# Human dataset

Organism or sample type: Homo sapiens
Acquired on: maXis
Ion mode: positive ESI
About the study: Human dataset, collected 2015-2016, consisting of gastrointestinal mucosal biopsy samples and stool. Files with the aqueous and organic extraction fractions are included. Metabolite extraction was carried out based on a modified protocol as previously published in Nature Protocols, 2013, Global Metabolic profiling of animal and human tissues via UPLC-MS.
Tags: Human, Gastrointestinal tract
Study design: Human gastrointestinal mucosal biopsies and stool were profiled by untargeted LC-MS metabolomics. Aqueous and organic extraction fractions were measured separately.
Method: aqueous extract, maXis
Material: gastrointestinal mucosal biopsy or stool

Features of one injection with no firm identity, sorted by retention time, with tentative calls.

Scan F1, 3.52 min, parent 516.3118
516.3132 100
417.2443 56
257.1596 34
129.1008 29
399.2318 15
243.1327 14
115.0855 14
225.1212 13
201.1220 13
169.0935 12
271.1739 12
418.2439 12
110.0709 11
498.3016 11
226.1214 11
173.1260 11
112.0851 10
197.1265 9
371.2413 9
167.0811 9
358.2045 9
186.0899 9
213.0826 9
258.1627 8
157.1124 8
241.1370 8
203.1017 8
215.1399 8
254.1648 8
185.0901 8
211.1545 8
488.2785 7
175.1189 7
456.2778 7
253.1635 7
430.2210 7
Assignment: Likely formula C22H41N7O7 ([M+H]+, ion C22H42N7O7+). This scan alone may not settle the call. (p = 0.81).
Assigned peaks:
- 516.3132 = C22H42N7O7+ (precursor)
- 498.3016 = C22H40N7O6+ (H2O lost)
- 488.2785 = C20H38N7O7+ (C2H4 lost)
- 456.2778 = C21H38N5O6+ (CH4N2O lost)
- 417.2443 = C17H33N6O6+ (C5H9NO lost)
- 399.2318 = C17H31N6O5+ (C5H11NO2 lost)
- 257.1596 = C11H21N4O3+
- 254.1648 = C16H20N3+
- 241.1370 = C8H21N2O6+
- 226.1214 = C15H16NO+
- 215.1399 = C10H19N2O3+
- 213.0826 = C4H13N4O6+
- 211.1545 = C10H19N4O+
- 201.1220 = C9H17N2O3+
- 186.0899 = C12H12NO+
- 175.1189 = C6H15N4O2+
- 167.0811 = C8H11N2O2+
- 115.0855 = C5H11N2O+
- 112.0851 = C5H10N3+
- 110.0709 = C5H8N3+

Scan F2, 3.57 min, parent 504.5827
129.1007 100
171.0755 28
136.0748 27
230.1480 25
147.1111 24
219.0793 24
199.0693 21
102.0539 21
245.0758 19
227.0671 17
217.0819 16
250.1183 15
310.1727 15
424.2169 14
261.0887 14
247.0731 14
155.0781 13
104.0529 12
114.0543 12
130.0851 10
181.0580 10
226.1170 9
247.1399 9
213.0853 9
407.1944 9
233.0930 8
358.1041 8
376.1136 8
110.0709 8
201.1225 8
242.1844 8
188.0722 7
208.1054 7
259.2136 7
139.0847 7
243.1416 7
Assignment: Small ions: 147.1111 C6H15N2O2+, 102.0539 C4H8NO2+.

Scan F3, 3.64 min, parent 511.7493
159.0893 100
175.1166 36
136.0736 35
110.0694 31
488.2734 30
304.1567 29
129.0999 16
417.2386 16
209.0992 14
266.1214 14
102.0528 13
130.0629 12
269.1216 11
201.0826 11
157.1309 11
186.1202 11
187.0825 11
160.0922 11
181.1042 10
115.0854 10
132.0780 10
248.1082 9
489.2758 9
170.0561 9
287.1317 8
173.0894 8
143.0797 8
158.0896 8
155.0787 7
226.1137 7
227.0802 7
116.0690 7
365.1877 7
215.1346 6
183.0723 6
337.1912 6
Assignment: Small ions: 116.0690 C5H10NO2+, 115.0854 C5H11N2O+.

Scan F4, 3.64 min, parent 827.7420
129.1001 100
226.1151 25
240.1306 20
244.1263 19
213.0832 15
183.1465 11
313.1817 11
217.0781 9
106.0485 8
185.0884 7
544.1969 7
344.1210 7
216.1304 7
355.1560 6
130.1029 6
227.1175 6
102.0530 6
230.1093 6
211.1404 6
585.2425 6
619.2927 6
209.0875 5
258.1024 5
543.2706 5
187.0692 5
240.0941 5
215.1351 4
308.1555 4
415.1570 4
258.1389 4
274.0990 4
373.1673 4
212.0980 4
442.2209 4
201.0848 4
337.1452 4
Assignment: Small ions: 106.0485 C3H8NO3+, 102.0530 C4H8NO2+.

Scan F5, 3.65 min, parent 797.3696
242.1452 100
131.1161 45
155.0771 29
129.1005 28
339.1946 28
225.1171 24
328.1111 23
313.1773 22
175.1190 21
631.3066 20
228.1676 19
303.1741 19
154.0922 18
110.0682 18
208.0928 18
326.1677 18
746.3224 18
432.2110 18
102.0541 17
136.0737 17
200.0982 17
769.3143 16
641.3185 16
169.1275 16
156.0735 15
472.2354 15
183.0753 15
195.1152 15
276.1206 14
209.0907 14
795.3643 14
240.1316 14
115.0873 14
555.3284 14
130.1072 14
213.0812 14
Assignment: Small ions: 115.0873 C5H11N2O+, 102.0541 C4H8NO2+.

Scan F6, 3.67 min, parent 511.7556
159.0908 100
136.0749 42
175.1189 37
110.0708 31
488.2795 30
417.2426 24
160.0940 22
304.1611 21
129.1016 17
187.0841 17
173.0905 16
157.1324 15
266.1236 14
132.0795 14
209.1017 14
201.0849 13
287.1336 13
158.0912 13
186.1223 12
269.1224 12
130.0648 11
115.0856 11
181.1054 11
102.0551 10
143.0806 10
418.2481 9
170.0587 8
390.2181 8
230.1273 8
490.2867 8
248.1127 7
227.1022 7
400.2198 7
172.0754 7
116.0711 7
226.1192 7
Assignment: Small ions: 116.0711 C5H10NO2+, 115.0856 C5H11N2O+, 102.0551 C4H8NO2+.

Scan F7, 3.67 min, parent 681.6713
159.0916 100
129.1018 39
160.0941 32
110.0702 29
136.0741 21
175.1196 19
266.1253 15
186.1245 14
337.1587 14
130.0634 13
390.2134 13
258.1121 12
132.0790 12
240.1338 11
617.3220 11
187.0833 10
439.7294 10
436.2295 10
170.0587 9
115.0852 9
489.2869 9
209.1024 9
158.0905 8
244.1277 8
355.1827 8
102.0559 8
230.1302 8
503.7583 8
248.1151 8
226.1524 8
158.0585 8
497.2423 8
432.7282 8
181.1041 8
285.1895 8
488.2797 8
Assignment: Small ions: 115.0852 C5H11N2O+, 102.0559 C4H8NO2+.

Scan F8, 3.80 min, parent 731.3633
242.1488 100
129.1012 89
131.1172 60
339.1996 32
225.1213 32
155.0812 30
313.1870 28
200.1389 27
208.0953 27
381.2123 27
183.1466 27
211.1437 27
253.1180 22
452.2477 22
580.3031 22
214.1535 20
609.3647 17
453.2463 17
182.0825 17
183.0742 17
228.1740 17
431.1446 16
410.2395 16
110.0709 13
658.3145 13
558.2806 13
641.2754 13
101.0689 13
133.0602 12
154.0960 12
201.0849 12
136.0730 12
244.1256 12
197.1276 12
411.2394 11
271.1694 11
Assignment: Small ions: 101.0689 C4H9N2O+. Candidate ion formulas, none certain: C40H52ClN6O5+ (100% of fragment height).

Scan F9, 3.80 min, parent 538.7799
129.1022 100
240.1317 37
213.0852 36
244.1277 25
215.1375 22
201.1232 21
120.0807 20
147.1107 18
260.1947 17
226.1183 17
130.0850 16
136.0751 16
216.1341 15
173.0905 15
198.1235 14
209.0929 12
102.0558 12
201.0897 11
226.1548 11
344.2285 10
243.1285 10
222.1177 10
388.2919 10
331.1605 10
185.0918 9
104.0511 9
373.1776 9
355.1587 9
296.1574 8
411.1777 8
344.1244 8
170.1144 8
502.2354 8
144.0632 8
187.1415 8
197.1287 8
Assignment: Small ions: 147.1107 C6H15N2O2+, 102.0558 C4H8NO2+.

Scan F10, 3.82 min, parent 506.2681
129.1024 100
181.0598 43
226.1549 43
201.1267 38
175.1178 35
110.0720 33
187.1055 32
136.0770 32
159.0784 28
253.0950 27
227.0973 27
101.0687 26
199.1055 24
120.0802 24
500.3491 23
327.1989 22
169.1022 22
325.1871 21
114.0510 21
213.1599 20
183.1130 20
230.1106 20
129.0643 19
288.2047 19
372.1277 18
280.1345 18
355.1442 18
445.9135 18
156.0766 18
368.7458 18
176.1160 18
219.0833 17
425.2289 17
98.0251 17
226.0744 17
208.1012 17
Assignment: Small ions: 98.0251 C4H4NO2+.

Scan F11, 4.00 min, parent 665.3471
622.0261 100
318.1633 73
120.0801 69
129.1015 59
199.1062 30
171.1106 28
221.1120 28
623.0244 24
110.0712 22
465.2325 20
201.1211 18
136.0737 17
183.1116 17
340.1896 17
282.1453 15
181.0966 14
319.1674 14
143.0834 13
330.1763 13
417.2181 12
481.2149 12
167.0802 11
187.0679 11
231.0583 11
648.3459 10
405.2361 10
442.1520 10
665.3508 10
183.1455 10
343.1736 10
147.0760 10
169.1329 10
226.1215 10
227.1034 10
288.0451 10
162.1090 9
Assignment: Likely formula C31H48N6O10 ([M+H]+, ion C31H49N6O10+). Likely class: Polypeptides. This scan alone may not settle the call. (p = 0.89).
Assigned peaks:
- 665.3508 = C31H49N6O10+ (precursor)
- 481.2149 = C23H33N2O9+ (C8H16N4O lost)
- 442.1520 = C17H24N5O9+
- 226.1215 = C15H16NO+
- 199.1062 = C9H15N2O3+
- 183.1116 = C9H15N2O2+
- 181.0966 = C9H13N2O2+
- 169.1329 = C9H17N2O+
- 167.0802 = C8H11N2O2+
- 147.0760 = C5H11N2O3+
- 143.0834 = C11H11+
- 110.0712 = C5H8N3+

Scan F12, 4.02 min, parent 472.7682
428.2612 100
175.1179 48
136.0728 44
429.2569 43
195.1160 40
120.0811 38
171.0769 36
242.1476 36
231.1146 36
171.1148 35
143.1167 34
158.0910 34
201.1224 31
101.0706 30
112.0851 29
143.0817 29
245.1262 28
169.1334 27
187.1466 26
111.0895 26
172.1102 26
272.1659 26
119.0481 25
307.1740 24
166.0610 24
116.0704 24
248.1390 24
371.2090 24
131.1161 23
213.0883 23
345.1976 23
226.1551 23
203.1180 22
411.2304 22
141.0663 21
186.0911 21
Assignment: Small ions: 116.0704 C5H10NO2+, 101.0706 C4H9N2O+.

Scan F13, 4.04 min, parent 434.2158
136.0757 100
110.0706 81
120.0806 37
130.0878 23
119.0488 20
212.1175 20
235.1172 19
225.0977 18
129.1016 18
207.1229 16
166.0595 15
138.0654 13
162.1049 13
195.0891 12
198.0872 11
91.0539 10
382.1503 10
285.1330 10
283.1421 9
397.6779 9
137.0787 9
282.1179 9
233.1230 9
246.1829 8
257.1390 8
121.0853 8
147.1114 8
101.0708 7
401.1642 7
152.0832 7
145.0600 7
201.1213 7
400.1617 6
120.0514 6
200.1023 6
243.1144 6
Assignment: Small ions: 130.0878 C6H12NO2+, 101.0708 C4H9N2O+.

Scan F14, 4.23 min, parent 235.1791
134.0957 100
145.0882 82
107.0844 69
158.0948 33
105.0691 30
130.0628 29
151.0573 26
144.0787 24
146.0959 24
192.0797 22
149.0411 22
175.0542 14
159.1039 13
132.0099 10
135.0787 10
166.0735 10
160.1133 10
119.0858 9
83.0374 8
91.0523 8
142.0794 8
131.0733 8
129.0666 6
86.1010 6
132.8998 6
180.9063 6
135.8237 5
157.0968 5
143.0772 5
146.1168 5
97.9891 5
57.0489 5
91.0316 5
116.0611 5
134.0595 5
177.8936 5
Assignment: Ion formula probably C14H23N2O+. (p = 0.89).
Assigned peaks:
- 160.1133 = C11H14N+ (C3H9NO lost)
- 158.0948 = C11H12N+ (C3H11NO lost)
- 146.0959 = C10H12N+ (C4H11NO lost)
- 135.0787 = C9H11O+ (C5H12N2 lost)
- 134.0957 = C9H12N+ (C5H11NO lost)
- 134.0595 = C8H8NO+ (C6H15N lost)
- 119.0858 = C9H11+ (C5H12N2O lost)
- 107.0844 = C8H11+ (C6H12N2O lost)
- 105.0691 = C8H9+ (C6H14N2O lost)
- 91.0523 = C7H7+ (C7H16N2O lost)

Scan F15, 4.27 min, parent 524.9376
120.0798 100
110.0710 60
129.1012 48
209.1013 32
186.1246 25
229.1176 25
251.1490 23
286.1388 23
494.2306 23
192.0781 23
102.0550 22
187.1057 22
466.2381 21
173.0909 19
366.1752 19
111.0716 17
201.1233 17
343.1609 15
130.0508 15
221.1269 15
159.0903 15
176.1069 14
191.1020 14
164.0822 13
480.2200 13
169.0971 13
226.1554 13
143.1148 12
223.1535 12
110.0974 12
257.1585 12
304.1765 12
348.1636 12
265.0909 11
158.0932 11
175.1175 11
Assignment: Small ions: 110.0974 C7H12N+, 102.0550 C4H8NO2+.

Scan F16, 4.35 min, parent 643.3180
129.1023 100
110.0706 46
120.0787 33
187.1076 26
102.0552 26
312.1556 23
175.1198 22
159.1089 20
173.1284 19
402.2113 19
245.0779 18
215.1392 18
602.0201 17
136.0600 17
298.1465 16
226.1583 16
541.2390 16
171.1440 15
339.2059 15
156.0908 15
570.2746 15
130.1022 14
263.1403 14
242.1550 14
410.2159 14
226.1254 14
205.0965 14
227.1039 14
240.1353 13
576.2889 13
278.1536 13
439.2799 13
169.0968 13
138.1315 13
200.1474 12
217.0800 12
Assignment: Small ions: 102.0552 C4H8NO2+.
